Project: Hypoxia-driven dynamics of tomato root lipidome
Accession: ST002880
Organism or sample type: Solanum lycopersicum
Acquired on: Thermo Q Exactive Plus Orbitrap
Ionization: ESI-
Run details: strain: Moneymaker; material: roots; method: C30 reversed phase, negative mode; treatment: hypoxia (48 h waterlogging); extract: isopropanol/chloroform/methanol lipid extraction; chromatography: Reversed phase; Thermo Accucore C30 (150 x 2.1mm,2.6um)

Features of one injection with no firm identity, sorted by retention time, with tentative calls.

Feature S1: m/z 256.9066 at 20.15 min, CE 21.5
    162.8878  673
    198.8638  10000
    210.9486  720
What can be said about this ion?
Reads as inorganic or metal-containing ion. This scan alone may not settle the call.

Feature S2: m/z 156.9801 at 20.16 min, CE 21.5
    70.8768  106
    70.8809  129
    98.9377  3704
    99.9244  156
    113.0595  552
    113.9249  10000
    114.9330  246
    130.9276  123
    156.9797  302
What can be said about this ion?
Reads as inorganic or metal-containing ion.

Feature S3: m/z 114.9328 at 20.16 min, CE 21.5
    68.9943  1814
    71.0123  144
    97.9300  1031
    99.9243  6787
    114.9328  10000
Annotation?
Reads as inorganic or metal-containing ion. This scan alone may not settle the call.

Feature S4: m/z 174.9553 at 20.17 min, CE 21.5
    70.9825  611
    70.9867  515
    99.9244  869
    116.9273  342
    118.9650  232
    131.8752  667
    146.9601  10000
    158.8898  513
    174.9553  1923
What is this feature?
Reads as inorganic or metal-containing ion.

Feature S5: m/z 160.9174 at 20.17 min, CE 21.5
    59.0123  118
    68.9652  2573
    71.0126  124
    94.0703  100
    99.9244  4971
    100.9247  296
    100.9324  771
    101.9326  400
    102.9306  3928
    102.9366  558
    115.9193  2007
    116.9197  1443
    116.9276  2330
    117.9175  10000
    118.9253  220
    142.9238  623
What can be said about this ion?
Reads as inorganic or metal-containing ion. The spectrum may be mixed.

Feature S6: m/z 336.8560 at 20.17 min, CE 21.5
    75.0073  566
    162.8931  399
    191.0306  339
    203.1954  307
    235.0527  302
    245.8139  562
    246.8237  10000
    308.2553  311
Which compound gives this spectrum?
Reads as inorganic or metal-containing ion.

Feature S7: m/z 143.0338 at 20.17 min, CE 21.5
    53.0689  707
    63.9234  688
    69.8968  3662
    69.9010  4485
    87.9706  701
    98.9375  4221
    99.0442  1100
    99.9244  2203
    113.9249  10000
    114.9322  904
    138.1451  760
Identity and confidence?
Reads as inorganic or metal-containing ion. This scan alone may not settle the call. The spectrum may be mixed.

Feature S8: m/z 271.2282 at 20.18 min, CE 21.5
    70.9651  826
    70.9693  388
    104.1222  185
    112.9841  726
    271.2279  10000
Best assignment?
Ion formula probably C16H31O3-. This scan alone may not settle the call.
